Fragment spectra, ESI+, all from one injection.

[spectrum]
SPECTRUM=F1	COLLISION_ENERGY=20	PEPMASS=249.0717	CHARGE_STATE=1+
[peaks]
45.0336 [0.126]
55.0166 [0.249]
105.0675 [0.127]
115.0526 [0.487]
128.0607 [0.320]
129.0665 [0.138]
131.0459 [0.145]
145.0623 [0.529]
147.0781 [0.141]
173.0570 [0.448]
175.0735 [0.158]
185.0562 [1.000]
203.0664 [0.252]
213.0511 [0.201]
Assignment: C13H13O5+; most likely C13H12O5 as [M+H]+. No structure assigned. Confidence 0.83. Retention time: 453 s.
Possible structures for C13H12O5 [M+H]+ (probability): O=C1OCC2C1Cc1cc3c(cc1C2O)OCO3: 0.24 | O=C1OCC2C1COC2c1ccc2c(c1)OCO2: 0.09 | O=C1OCC2Cc3c(cc4c(c3O)OCO4)CC12: 0.04 | other: 0.63
Assigned peaks: 45.0336 = C2H5O+ | 55.0166 = C3H3O+ | 105.0675 = C8H9+ | 115.0526 = C9H7+ | 145.0623 = C10H9O+ | 147.0781 = C10H11O+ | 173.0570 = C11H9O2+ (C2H4O3 lost) | 175.0735 = C11H11O2+ (C2H2O3 lost) | 213.0511 = C13H9O3+ (2 H2O lost)

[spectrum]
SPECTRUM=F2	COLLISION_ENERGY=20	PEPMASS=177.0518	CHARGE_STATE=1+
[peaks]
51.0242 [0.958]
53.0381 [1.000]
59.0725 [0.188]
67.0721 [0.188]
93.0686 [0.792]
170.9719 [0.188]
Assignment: Tentative composition C10H9O3+. This scan alone may not settle the call. Confidence 0.86. Retention time: 451 s.
Assigned peaks: 51.0242 = C4H3+ | 53.0381 = C4H5+ | 93.0686 = C7H9+ (C3O3 lost)

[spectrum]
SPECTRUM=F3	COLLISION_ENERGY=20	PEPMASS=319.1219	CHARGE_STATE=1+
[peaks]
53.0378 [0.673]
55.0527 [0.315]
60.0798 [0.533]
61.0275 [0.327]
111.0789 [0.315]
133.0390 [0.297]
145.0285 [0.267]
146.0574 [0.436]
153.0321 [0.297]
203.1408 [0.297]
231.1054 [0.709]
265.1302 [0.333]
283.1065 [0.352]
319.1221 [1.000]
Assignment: C14H20N2NaO5+; most likely C14H20N2O5 as [M+Na]+. No structure assigned. Another ion of the same compound would help confirm this. Confidence 0.85. Retention time: 452 s.
Assigned peaks: 53.0378 = C4H5+ | 55.0527 = C4H7+ | 60.0798 = C3H10N+ | 61.0275 = C2H5O2+ | 133.0390 = C7H5N2O+ | 145.0285 = C9H5O2+ | 203.1408 = C12H20NaO+ | 319.1221 = C14H20N2NaO5+ (precursor)

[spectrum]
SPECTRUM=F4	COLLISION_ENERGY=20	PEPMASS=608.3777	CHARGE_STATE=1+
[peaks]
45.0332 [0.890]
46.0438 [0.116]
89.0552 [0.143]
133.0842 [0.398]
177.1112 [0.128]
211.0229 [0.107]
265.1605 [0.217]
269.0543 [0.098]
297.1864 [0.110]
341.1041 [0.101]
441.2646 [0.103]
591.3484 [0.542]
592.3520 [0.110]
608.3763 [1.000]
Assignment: [M+NH4]+ of C26H54O14; a weak lead is HO-PEG13-OH, OCCOCCOCCOCCOCCOCCOCCOCCOCCOCCOCCOCCOCCO or something close to it. Confidence 0.58. Retention time: 450 s.
Possible structures for C26H54O14 [M+NH4]+ (probability): HO-PEG13-OH, OCCOCCOCCOCCOCCOCCOCCOCCOCCOCCOCCOCCOCCO: 0.41 | other: 0.59
Assigned peaks: 45.0332 = C2H5O+ | 133.0842 = C6H13O3+ | 177.1112 = C8H17O4+ | 211.0229 = C9H7O6+ | 608.3763 = C26H58NO14+ (precursor)

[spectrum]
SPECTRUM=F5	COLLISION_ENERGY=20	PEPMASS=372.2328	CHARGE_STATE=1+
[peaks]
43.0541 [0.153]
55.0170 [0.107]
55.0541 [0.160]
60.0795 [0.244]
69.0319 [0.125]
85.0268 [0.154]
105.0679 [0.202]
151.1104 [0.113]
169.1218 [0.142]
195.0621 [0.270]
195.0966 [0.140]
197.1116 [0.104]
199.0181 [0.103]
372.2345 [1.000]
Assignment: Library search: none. No formula scored well. Low-mass fragments fit 60.0795 C3H10N+, 55.0541 C4H7+, 55.0170 C3H3O+, 43.0541 C3H7+. Retention time: 451 s.

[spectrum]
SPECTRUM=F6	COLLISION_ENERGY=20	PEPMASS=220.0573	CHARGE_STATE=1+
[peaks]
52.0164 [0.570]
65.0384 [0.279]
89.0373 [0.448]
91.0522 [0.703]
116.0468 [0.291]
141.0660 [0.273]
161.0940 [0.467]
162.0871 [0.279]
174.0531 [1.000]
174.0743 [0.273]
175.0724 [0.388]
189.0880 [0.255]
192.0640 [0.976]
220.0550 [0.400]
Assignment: Composition C11H10NO4+; not identified further. This scan alone may not settle the call. Confidence 0.96. Retention time: 450 s.
Assigned peaks: 52.0164 = C3H2N+ | 65.0384 = C5H5+ | 89.0373 = C7H5+ | 91.0522 = C7H7+ | 174.0531 = C10H8NO2+ (CH2O2 lost) | 192.0640 = C10H10NO3+ (CO lost)

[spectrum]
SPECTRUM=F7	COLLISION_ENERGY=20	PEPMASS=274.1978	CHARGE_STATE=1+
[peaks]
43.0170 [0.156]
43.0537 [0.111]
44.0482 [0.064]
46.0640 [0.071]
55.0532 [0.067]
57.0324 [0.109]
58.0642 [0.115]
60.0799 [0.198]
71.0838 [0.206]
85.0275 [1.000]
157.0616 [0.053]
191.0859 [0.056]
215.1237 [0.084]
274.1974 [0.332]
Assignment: Likely the lipid CAR 7:0 (C14H27NO4, [M+H]+). Confidence 0.75. Retention time: 452 s.
Assigned peaks: 43.0170 = C2H3O+ | 43.0537 = C3H7+ | 44.0482 = C2H6N+ | 46.0640 = C2H8N+ | 55.0532 = C4H7+ | 57.0324 = C3H5O+ | 58.0642 = C3H8N+ | 60.0799 = C3H10N+ | 71.0838 = C5H11+ | 85.0275 = C4H5O2+ | 274.1974 = C14H28NO4+ (precursor)

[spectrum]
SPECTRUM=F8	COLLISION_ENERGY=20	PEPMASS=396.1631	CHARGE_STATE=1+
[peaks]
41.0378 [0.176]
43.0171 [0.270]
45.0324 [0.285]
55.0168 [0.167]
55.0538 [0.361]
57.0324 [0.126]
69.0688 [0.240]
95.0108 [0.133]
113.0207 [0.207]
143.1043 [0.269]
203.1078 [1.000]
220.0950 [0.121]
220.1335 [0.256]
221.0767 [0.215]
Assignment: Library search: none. No formula scored well. Neutral losses: C6H8O6 to 220.1335. Low-mass fragments fit 69.0688 C5H9+, 57.0324 C3H5O+, 55.0538 C4H7+, 55.0168 C3H3O+, 45.0324 C2H5O+, 43.0171 C2H3O+, 41.0378 C3H5+. Retention time: 452 s.

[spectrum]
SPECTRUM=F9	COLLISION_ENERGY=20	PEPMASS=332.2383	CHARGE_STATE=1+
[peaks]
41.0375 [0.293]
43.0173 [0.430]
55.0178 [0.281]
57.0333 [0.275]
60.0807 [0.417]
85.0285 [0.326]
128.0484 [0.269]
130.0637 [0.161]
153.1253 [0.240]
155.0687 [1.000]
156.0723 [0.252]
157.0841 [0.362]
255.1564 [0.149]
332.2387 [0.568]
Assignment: Tentative composition C17H34NO5+. This scan alone may not settle the call. Confidence 0.77. Retention time: 452 s.
Assigned peaks: 41.0375 = C3H5+ | 43.0173 = C2H3O+ | 55.0178 = C3H3O+ | 57.0333 = C3H5O+ | 60.0807 = C3H10N+ | 85.0285 = C4H5O2+ | 128.0484 = C9H6N+ | 130.0637 = C9H8N+ | 153.1253 = C10H17O+ | 155.0687 = C8H11O3+ | 157.0841 = C8H13O3+ | 255.1564 = C14H23O4+ (C3H11NO lost) | 332.2387 = C17H34NO5+ (precursor)

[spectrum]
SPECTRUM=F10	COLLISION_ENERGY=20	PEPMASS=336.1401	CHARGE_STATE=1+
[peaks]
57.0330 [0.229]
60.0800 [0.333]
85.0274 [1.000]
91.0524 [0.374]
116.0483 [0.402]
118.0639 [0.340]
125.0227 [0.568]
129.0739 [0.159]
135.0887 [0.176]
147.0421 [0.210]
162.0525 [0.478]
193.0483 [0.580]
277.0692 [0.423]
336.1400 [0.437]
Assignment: Tentative composition C17H22NO6+. This scan alone may not settle the call. Confidence 0.79. Retention time: 450 s.
Assigned peaks: 57.0330 = C3H5O+ | 60.0800 = C3H10N+ | 85.0274 = C4H5O2+ | 91.0524 = C7H7+ | 116.0483 = C8H6N+ | 118.0639 = C8H8N+ | 125.0227 = C6H5O3+ | 147.0421 = C9H7O2+ | 162.0525 = C9H8NO2+ | 193.0483 = C10H9O4+ | 277.0692 = C14H13O6+ (C3H9N lost) | 336.1400 = C17H22NO6+ (precursor)

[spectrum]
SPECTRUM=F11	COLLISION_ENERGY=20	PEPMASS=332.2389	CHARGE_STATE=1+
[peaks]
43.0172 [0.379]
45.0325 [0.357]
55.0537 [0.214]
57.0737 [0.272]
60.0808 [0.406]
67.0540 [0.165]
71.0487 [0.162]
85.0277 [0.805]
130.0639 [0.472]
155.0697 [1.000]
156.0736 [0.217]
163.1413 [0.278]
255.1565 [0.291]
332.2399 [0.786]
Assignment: Tentative composition C17H34NO5+. This scan alone may not settle the call. Confidence 0.77. Retention time: 453 s.
Assigned peaks: 43.0172 = C2H3O+ | 45.0325 = C2H5O+ | 55.0537 = C4H7+ | 60.0808 = C3H10N+ | 67.0540 = C5H7+ | 71.0487 = C4H7O+ | 85.0277 = C4H5O2+ | 130.0639 = C9H8N+ | 155.0697 = C8H11O3+ | 255.1565 = C14H23O4+ (C3H11NO lost) | 332.2399 = C17H34NO5+ (precursor)

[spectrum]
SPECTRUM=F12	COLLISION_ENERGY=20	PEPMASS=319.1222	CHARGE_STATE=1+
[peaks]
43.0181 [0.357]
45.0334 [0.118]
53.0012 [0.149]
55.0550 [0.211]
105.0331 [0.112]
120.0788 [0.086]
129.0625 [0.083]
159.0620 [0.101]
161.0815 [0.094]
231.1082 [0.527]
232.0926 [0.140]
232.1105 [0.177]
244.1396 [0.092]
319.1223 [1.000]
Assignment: C14H20N2NaO5+; most likely C14H20N2O5 as [M+Na]+. No structure assigned. Another ion of the same compound would help confirm this. Confidence 0.87. Retention time: 453 s.
Assigned peaks: 43.0181 = C2H3O+ | 45.0334 = C2H5O+ | 55.0550 = C4H7+ | 105.0331 = C7H5O+ | 129.0625 = C3H10N2NaO2+ | 159.0620 = C5H12NaO4+ | 161.0815 = C7H13O4+ | 231.1082 = C11H16N2NaO2+ (C3H4O3 lost) | 232.0926 = C11H15NNaO3+ (C3H5NO2 lost) | 319.1223 = C14H20N2NaO5+ (precursor)

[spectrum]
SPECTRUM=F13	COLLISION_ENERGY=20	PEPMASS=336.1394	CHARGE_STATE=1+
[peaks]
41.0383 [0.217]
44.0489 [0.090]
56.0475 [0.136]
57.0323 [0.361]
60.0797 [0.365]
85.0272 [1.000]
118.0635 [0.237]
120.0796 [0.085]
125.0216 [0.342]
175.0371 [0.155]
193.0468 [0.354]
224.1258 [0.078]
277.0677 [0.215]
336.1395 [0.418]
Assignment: Tentative composition C17H22NO6+. This scan alone may not settle the call. Confidence 0.77. Retention time: 450 s.
Assigned peaks: 41.0383 = C3H5+ | 44.0489 = C2H6N+ | 56.0475 = C3H6N+ | 57.0323 = C3H5O+ | 60.0797 = C3H10N+ | 85.0272 = C4H5O2+ | 118.0635 = C8H8N+ | 120.0796 = C8H10N+ | 125.0216 = C6H5O3+ | 175.0371 = C10H7O3+ | 193.0468 = C10H9O4+ | 224.1258 = C12H18NO3+ | 277.0677 = C14H13O6+ (C3H9N lost) | 336.1395 = C17H22NO6+ (precursor)

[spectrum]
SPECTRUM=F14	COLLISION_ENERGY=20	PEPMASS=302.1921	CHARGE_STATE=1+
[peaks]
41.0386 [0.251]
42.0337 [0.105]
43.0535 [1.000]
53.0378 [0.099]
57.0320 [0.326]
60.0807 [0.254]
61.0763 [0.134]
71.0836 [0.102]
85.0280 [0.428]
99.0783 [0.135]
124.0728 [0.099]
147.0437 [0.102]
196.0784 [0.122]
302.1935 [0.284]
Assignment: A weak lead: CAR 8:1;O, C15H27NO5, [M+H]+. This scan alone may not settle the call. Confidence 0.70. Retention time: 450 s.
Assigned peaks: 41.0386 = C3H5+ | 42.0337 = C2H4N+ | 43.0535 = C3H7+ | 53.0378 = C4H5+ | 57.0320 = C3H5O+ | 60.0807 = C3H10N+ | 71.0836 = C5H11+ | 85.0280 = C4H5O2+ | 99.0783 = C6H11O+ | 147.0437 = C9H7O2+ | 302.1935 = C15H28NO5+ (precursor)

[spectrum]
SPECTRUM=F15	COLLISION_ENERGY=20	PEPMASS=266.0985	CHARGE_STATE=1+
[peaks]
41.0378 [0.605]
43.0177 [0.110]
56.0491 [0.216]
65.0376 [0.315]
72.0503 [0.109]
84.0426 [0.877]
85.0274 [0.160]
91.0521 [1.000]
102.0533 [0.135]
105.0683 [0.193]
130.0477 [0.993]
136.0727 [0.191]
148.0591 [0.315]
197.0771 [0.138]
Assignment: [M+H]+ of C13H15NO5; a weak lead is N-Phenylacetylglutamic acid, O=C(O)CCC(NC(=O)Cc1ccccc1)C(=O)O or something close to it. Confidence 0.52. Retention time: 453 s.
Possible structures for C13H15NO5 [M+H]+ (probability): N-Phenylacetylglutamic acid, O=C(O)CCC(NC(=O)Cc1ccccc1)C(=O)O: 0.36 | other: 0.64
Assigned peaks: 41.0378 = C3H5+ | 43.0177 = C2H3O+ | 56.0491 = C3H6N+ | 65.0376 = C5H5+ | 84.0426 = C4H6NO+ | 85.0274 = C4H5O2+ | 91.0521 = C7H7+ | 102.0533 = C4H8NO2+ | 105.0683 = C8H9+ | 130.0477 = C5H8NO3+ | 148.0591 = C5H10NO4+

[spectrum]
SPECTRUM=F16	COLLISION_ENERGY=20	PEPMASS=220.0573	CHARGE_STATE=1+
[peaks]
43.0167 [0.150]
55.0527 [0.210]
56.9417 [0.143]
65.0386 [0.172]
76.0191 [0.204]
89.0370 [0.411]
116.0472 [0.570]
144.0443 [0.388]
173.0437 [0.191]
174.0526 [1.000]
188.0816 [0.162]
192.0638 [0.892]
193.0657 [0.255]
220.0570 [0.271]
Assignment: Composition C11H10NO4+; not identified further. This scan alone may not settle the call. Confidence 0.96. Retention time: 451 s.
Assigned peaks: 43.0167 = C2H3O+ | 65.0386 = C5H5+ | 89.0370 = C7H5+ | 116.0472 = C8H6N+ | 144.0443 = C9H6NO+ (C2H4O3 lost) | 174.0526 = C10H8NO2+ (CH2O2 lost) | 192.0638 = C10H10NO3+ (CO lost) | 220.0570 = C11H10NO4+ (precursor)

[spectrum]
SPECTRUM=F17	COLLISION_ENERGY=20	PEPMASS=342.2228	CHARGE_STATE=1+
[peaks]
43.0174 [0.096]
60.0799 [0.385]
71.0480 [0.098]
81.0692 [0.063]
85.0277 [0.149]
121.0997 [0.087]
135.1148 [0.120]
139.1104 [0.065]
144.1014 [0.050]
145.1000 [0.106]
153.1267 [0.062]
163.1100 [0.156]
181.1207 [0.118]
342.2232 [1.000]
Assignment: Tentative composition C18H32NO5+. Confidence 0.60. Retention time: 452 s.
Assigned peaks: 43.0174 = C2H3O+ | 60.0799 = C3H10N+ | 71.0480 = C4H7O+ | 81.0692 = C6H9+ | 85.0277 = C4H5O2+ | 121.0997 = C9H13+ | 135.1148 = C10H15+ | 139.1104 = C9H15O+ | 144.1014 = C7H14NO2+ | 145.1000 = C11H13+ | 153.1267 = C10H17O+ | 163.1100 = C11H15O+ | 181.1207 = C11H17O2+ | 342.2232 = C18H32NO5+ (precursor)

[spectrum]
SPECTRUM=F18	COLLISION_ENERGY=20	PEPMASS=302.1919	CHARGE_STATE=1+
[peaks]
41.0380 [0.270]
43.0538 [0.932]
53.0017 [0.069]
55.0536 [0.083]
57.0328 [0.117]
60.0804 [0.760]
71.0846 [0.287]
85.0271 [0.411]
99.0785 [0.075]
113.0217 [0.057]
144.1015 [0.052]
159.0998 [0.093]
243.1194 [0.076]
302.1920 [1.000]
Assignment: Likely the lipid CAR 8:1;O (C15H27NO5, [M+H]+). Confidence 0.73. Retention time: 452 s.
Assigned peaks: 41.0380 = C3H5+ | 43.0538 = C3H7+ | 53.0017 = C3HO+ | 55.0536 = C4H7+ | 57.0328 = C3H5O+ | 60.0804 = C3H10N+ | 71.0846 = C5H11+ | 85.0271 = C4H5O2+ | 99.0785 = C6H11O+ | 113.0217 = C5H5O3+ | 144.1015 = C7H14NO2+ | 159.0998 = C8H15O3+ | 243.1194 = C12H19O5+ (C3H9N lost) | 302.1920 = C15H28NO5+ (precursor)

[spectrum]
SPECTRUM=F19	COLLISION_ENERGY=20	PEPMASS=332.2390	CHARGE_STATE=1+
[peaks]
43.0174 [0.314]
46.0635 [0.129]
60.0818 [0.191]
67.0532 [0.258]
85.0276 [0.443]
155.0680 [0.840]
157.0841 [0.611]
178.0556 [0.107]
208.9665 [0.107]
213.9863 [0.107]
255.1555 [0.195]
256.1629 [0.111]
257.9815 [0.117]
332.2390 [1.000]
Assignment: Tentative composition C17H34NO5+. This scan alone may not settle the call. Confidence 0.76. Retention time: 451 s.
Assigned peaks: 43.0174 = C2H3O+ | 46.0635 = C2H8N+ | 60.0818 = C3H10N+ | 67.0532 = C5H7+ | 85.0276 = C4H5O2+ | 155.0680 = C8H11O3+ | 157.0841 = C8H13O3+ | 255.1555 = C14H23O4+ (C3H11NO lost) | 332.2390 = C17H34NO5+ (precursor)

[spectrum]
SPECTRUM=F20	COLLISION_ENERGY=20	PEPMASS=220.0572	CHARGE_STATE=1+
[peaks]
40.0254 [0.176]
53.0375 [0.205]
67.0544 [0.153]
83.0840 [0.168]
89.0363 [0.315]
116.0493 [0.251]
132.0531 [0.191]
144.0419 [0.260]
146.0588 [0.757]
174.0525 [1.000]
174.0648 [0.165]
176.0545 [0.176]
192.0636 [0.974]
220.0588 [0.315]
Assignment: Composition C11H10NO4+; not identified further. This scan alone may not settle the call. Confidence 0.96. Retention time: 450 s.
Assigned peaks: 53.0375 = C4H5+ | 67.0544 = C5H7+ | 89.0363 = C7H5+ | 116.0493 = C8H6N+ | 144.0419 = C9H6NO+ (C2H4O3 lost) | 146.0588 = C9H8NO+ (C2H2O3 lost) | 174.0525 = C10H8NO2+ (CH2O2 lost) | 192.0636 = C10H10NO3+ (CO lost) | 220.0588 = C11H10NO4+ (precursor)

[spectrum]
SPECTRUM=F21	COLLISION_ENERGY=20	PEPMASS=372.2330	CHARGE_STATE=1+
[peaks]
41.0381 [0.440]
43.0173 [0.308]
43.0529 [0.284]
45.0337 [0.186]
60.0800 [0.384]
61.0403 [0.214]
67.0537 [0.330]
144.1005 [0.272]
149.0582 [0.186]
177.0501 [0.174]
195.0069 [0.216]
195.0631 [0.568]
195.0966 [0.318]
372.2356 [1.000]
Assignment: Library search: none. No formula scored well. Low-mass fragments fit 60.0800 C3H10N+, 45.0337 C2H5O+, 43.0529 C3H7+, 43.0173 C2H3O+, 41.0381 C3H5+. Retention time: 450 s.

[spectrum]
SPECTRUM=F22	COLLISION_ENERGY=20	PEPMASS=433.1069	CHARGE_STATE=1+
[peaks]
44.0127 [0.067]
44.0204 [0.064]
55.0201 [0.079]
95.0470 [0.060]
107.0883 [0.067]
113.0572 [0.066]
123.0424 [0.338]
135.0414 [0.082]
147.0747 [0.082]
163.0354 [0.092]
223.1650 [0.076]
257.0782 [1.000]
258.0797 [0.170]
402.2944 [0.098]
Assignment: Composition C21H21O10+; not identified further. This scan alone may not settle the call. Confidence 0.93. Retention time: 452 s.
Assigned peaks: 95.0470 = C6H7O+ | 113.0572 = C6H9O2+ | 123.0424 = C7H7O2+ | 257.0782 = C15H13O4+

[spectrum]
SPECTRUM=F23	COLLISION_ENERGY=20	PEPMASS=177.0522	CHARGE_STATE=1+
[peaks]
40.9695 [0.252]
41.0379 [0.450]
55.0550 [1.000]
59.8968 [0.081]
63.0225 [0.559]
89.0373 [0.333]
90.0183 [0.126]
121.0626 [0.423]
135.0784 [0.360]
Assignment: Composition C10H9O3+; not identified further. May be an in-source fragment. Confidence 0.93. Retention time: 450 s.
Assigned peaks: 41.0379 = C3H5+ | 63.0225 = C5H3+ | 89.0373 = C7H5+ (C3H4O3 lost) | 121.0626 = C8H9O+ (C2O2 lost)

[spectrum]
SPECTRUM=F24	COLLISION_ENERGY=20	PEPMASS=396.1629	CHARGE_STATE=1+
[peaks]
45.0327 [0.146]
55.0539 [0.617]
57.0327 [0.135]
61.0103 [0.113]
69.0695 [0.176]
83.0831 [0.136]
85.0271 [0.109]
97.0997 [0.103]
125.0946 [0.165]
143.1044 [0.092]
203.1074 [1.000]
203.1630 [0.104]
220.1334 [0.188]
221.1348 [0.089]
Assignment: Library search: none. Candidate ion formulas, none certain: C19H26NO8+ 0.56; C16H30NO8S+ 0.08. Under C19H26NO8+: main product ions: 220.1334 C13H18NO2+, 203.1074 C13H15O2+, 143.1044 C8H15O2+, 125.0946 C8H13O+, 97.0997 C7H13+, 85.0271 C4H5O2+, 69.0695 C5H9+, 57.0327 C3H5O+, 55.0539 C4H7+, 45.0327 C2H5O+. Neutral losses: C6H8O6 to 220.1334. Retention time: 452 s.

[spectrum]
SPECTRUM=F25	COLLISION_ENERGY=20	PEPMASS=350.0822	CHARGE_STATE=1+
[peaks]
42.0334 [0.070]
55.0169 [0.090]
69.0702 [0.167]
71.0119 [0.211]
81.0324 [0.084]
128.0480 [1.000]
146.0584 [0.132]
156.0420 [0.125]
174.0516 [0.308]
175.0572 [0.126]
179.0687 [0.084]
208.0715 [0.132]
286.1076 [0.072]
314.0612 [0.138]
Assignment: Tentative composition C16H16NO8+. This scan alone may not settle the call. Confidence 0.75. Retention time: 452 s.
Assigned peaks: 42.0334 = C2H4N+ | 55.0169 = C3H3O+ | 69.0702 = C5H9+ | 71.0119 = C3H3O2+ | 81.0324 = C5H5O+ | 128.0480 = C9H6N+ | 146.0584 = C9H8NO+ | 156.0420 = C10H6NO+ | 179.0687 = C10H11O3+ | 314.0612 = C16H12NO6+ (2 H2O lost)

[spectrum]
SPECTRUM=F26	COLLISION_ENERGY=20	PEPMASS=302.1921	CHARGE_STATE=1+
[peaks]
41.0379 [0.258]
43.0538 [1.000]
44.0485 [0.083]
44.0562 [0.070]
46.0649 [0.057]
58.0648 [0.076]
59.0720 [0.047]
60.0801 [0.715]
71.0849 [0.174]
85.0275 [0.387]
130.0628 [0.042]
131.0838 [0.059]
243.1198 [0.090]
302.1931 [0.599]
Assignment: Likely the lipid CAR 8:1;O (C15H27NO5, [M+H]+). Confidence 0.73. Retention time: 451 s.
Assigned peaks: 41.0379 = C3H5+ | 43.0538 = C3H7+ | 44.0485 = C2H6N+ | 46.0649 = C2H8N+ | 58.0648 = C3H8N+ | 60.0801 = C3H10N+ | 71.0849 = C5H11+ | 85.0275 = C4H5O2+ | 130.0628 = C9H8N+ | 131.0838 = C10H11+ | 243.1198 = C12H19O5+ (C3H9N lost) | 302.1931 = C15H28NO5+ (precursor)

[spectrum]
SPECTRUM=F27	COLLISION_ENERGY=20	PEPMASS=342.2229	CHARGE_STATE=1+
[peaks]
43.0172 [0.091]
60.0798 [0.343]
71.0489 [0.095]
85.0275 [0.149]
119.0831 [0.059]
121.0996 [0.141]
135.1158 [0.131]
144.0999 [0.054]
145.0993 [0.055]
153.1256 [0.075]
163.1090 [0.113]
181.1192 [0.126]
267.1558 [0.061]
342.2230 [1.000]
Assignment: Tentative composition C18H32NO5+. Confidence 0.60. Retention time: 451 s.
Assigned peaks: 43.0172 = C2H3O+ | 60.0798 = C3H10N+ | 71.0489 = C4H7O+ | 85.0275 = C4H5O2+ | 119.0831 = C9H11+ | 121.0996 = C9H13+ | 135.1158 = C10H15+ | 144.0999 = C7H14NO2+ | 145.0993 = C11H13+ | 153.1256 = C10H17O+ | 163.1090 = C11H15O+ | 267.1558 = C15H23O4+ (C3H9NO lost) | 342.2230 = C18H32NO5+ (precursor)

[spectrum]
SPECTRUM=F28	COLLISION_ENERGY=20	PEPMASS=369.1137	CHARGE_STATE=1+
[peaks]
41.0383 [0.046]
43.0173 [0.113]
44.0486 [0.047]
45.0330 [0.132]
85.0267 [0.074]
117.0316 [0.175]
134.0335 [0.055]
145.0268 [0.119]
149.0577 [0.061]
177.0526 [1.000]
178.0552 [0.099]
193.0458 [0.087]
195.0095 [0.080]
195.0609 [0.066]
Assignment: [M+H]+ of C17H20O9; a weak lead is 3-O-Feruloylquinic acid, COc1cc(C=CC(=O)OC2CC(O)(C(=O)O)CC(O)C2O)ccc1O or something close to it. Confidence 0.55. Retention time: 452 s.
Possible structures for C17H20O9 [M+H]+ (probability): 3-O-Feruloylquinic acid, COc1cc(C=CC(=O)OC2CC(O)(C(=O)O)CC(O)C2O)ccc1O: 0.34 | COc1ccc(C=CC(=O)OC2CC(O)(C(=O)O)CC(O)C2O)cc1O: 0.04 | COc1cc(C=CC(=O)OC2CC(O)(OC=O)CC(O)C2O)ccc1O: 0.03 | other: 0.59
Assigned peaks: 41.0383 = C3H5+ | 43.0173 = C2H3O+ | 45.0330 = C2H5O+ | 85.0267 = C4H5O2+ | 117.0316 = C8H5O+ | 145.0268 = C9H5O2+ | 149.0577 = C9H9O2+ | 177.0526 = C10H9O3+

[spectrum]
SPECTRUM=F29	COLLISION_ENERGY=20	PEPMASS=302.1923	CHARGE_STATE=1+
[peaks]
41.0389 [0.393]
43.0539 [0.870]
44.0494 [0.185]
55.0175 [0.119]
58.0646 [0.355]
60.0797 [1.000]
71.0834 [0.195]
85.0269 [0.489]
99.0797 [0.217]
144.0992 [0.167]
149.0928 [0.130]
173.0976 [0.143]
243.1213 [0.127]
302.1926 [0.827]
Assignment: Likely the lipid CAR 8:1;O (C15H27NO5, [M+H]+). Confidence 0.71. Retention time: 450 s.
Assigned peaks: 41.0389 = C3H5+ | 43.0539 = C3H7+ | 44.0494 = C2H6N+ | 55.0175 = C3H3O+ | 58.0646 = C3H8N+ | 60.0797 = C3H10N+ | 71.0834 = C5H11+ | 85.0269 = C4H5O2+ | 99.0797 = C6H11O+ | 243.1213 = C12H19O5+ (C3H9N lost) | 302.1926 = C15H28NO5+ (precursor)

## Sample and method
Organism: Homo sapiens
MS platform: Bruker TIMS tof MS
Extract: FASP filtrate
Material: urine
Sample: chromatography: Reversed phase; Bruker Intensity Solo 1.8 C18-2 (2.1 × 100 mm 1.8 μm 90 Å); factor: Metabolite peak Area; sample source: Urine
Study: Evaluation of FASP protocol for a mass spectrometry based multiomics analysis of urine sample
